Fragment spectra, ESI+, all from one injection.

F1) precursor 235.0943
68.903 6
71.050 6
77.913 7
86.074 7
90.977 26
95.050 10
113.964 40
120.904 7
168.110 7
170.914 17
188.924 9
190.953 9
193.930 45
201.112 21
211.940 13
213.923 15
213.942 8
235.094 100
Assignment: Tentative composition C11H16NaO4+. This ion alone may not settle the call. Some main peaks are unassigned, so the spectrum may be mixed. Observed at 2.0 min.

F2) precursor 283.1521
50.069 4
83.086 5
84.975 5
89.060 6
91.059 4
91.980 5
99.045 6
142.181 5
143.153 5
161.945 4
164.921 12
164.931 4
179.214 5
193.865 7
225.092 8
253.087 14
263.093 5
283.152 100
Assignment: Tentative composition C13H24NaO5+. This scan alone may not settle the call. Observed at 2.0 min.

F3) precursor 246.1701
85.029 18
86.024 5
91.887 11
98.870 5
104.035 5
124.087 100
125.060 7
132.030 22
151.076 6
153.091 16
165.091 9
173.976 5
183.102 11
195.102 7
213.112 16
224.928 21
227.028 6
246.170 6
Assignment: Composition C12H24NO4+; not identified further. This scan alone may not settle the call. Observed at 2.0 min.

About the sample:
Sample origin: Homo sapiens
MS platform: Q Exactive
Study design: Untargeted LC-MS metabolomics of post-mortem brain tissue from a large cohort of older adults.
Material: brain tissue
Study: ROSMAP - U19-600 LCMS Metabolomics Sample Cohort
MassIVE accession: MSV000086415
